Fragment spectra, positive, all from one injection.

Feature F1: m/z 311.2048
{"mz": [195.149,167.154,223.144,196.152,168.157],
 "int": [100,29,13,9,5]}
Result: Small ions: 167.154 C10H19N2+. Ranked ion formulas (unconfirmed): C15H27N4O3+ 0.35. Observed at 117 s.

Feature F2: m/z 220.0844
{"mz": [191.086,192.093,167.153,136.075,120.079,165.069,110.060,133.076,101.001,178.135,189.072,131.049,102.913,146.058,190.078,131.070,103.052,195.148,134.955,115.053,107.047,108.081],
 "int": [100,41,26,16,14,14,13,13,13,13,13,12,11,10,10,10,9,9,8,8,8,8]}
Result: Small ions: 108.081 C7H10N+. Observed at 112 s.

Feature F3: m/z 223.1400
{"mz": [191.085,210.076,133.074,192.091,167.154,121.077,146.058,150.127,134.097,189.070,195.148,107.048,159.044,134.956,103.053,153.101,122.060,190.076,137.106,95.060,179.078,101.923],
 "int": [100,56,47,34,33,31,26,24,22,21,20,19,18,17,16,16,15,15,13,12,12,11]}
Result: Small ions: 167.154 C10H19N2+. Observed at 122 s.

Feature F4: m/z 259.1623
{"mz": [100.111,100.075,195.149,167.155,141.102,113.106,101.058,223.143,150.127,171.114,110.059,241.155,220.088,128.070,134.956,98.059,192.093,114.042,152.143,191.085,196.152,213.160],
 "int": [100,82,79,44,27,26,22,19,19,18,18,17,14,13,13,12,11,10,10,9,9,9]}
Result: C12H23N2O4+; most likely C12H22N2O4 as [M+H]+. No structure assigned. Likely class: Carboxylic acids and derivatives. Observed at 215 s.
Peak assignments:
  98.059 C5H8NO+
  100.075 C5H10NO+
  100.111 C6H14N+
  101.058 C5H9O2+
  110.059 C6H8NO+
  113.106 C6H13N2+
  128.070 C6H10NO2+
  141.102 C7H13N2O+
  150.127 C10H16N+
  152.143 C10H18N+
  167.155 C10H19N2+ (C2H4O4 lost)
  171.114 C8H15N2O2+ (C4H8O2 lost)
  195.149 C11H19N2O+ (CH2O2 + H2O lost)
  213.160 C11H21N2O2+ (CH2O2 lost)
  223.143 C12H19N2O2+ (2 H2O lost)
  241.155 C12H21N2O3+ (H2O lost)

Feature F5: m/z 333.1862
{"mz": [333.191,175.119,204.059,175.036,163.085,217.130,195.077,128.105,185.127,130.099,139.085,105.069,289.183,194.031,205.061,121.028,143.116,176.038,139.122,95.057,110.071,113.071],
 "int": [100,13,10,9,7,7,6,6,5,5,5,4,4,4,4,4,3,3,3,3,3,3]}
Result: Small ions: 113.071 C5H9N2O+. Observed at 98 s.

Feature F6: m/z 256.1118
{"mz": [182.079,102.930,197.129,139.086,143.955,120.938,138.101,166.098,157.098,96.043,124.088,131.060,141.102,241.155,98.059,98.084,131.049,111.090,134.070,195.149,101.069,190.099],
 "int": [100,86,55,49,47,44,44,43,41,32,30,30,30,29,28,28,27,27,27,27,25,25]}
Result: Small ions: 101.069 C4H9N2O+. Observed at 111 s.

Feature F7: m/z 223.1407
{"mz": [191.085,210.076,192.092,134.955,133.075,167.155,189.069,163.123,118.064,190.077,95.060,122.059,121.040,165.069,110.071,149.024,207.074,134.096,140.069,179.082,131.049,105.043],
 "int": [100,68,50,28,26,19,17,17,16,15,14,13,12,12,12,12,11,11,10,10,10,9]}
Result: Small ions: 167.155 C10H19N2+. Observed at 140 s.

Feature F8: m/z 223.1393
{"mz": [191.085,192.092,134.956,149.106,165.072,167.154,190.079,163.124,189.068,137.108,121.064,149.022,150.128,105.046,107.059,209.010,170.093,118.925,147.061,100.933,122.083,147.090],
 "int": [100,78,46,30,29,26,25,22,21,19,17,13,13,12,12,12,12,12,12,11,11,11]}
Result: Small ions: 167.154 C10H19N2+, 150.128 C10H16N+. Observed at 178 s.

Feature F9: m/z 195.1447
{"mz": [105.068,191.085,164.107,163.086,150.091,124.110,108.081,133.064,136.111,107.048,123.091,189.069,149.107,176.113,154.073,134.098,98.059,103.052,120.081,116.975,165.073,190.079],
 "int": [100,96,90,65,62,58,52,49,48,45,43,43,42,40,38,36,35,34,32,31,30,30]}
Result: No annotation. Observed at 121 s.

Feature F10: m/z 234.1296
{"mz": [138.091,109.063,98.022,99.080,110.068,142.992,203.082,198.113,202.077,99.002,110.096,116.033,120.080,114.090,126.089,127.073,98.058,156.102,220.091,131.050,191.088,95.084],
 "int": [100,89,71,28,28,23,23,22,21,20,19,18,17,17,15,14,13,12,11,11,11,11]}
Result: Small ions: 116.033 C4H6NO3+. Ranked ion formulas (unconfirmed): C10H20NO5+ 0.25. Observed at 114 s.

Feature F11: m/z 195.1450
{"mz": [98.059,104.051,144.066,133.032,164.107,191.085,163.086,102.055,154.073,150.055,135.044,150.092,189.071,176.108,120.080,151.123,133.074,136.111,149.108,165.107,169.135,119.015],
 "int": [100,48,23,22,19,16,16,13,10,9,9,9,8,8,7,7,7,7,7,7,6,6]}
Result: No confident match or formula. Observed at 115 s.

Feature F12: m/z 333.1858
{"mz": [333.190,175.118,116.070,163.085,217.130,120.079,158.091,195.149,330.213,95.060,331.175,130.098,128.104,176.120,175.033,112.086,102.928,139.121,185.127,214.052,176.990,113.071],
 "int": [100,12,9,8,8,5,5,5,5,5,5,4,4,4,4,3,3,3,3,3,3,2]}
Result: Small ions: 116.070 C5H10NO2+, 113.071 C5H9N2O+. Observed at 102 s.

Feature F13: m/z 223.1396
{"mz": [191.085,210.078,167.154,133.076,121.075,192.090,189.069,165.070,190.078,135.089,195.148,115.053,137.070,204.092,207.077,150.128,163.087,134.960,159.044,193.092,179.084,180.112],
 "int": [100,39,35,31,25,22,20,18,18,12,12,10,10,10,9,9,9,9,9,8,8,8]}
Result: Small ions: 150.128 C10H16N+. Observed at 121 s.

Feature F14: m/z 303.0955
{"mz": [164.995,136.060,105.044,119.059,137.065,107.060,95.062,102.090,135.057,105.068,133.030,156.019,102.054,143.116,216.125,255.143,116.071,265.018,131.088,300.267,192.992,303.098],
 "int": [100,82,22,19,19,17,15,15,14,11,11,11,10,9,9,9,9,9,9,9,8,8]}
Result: Small ions: 116.071 C5H10NO2+, 102.054 C4H8NO2+. Observed at 103 s.

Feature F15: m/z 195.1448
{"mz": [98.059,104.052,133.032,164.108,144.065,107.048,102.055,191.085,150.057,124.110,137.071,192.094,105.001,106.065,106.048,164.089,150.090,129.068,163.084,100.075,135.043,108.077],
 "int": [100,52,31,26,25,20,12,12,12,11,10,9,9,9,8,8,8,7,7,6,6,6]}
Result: Small ions: 106.048 C3H8NO3+. Observed at 106 s.

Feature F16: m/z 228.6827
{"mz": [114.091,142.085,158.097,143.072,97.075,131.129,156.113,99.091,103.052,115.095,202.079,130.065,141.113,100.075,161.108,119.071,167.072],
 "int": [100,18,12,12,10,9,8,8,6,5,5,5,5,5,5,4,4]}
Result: Unassigned. Observed at 220 s.

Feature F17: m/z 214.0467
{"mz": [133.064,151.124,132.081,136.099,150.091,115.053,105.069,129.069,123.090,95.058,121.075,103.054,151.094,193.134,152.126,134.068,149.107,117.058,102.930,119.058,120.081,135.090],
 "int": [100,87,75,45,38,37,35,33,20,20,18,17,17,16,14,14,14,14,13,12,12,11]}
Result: Unassigned. Observed at 99 s.

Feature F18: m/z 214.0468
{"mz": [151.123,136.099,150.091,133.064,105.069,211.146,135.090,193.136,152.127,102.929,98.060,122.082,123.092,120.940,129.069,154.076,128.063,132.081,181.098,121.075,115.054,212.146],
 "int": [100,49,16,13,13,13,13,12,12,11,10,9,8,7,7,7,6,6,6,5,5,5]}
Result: Composition C10H9NNaO3+; not identified further. Another ion of the same compound would help confirm this. Some main peaks are unassigned, so the spectrum may be mixed. Observed at 113 s.

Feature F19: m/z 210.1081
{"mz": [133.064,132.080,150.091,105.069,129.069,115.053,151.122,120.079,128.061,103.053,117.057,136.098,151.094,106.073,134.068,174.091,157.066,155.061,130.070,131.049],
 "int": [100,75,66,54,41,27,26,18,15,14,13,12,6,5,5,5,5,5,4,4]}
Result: Ranked ion formulas (unconfirmed): C9H17NNaO3+ 0.08. Observed at 107 s.

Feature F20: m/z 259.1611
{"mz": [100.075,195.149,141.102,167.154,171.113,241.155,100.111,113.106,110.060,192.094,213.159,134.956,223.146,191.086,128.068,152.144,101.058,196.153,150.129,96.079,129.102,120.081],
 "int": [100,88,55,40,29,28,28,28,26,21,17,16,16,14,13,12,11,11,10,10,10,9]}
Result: C12H23N2O4+; most likely C12H22N2O4 as [M+H]+. No structure assigned. Likely class: Carboxylic acids and derivatives. Observed at 216 s.
Peak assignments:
  96.079 C6H10N+
  100.075 C5H10NO+
  100.111 C6H14N+
  101.058 C5H9O2+
  110.060 C6H8NO+
  113.106 C6H13N2+
  120.081 C8H10N+
  128.068 C6H10NO2+
  129.102 C6H13N2O+
  141.102 C7H13N2O+
  150.129 C10H16N+
  152.144 C10H18N+
  167.154 C10H19N2+ (C2H4O4 lost)
  171.113 C8H15N2O2+ (C4H8O2 lost)
  195.149 C11H19N2O+ (CH2O2 + H2O lost)
  213.159 C11H21N2O2+ (CH2O2 lost)
  241.155 C12H21N2O3+ (H2O lost)

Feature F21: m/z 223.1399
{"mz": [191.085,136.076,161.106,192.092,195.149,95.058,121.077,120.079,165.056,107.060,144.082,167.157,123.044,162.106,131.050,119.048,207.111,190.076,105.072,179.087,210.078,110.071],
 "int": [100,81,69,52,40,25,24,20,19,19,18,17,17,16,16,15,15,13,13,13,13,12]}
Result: No confident match or formula. Observed at 102 s.

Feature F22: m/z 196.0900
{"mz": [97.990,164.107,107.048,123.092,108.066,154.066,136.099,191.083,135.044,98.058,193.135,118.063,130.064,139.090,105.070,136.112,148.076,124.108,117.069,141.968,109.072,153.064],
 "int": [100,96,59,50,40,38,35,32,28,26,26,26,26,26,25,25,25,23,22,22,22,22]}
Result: Small ions: 136.112 C9H14N+, 123.092 C7H11N2+. Observed at 233 s.

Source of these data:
Species: Photorhabdus or Xenorhabdus
Instrument: impact
Preparation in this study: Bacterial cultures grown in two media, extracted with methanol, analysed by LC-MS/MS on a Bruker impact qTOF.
Extract: methanol
Method: Bruker impact qTOF LC-MS/MS
Material: bacterial culture extract
Study: PhotoXeno Thai screen
Keywords: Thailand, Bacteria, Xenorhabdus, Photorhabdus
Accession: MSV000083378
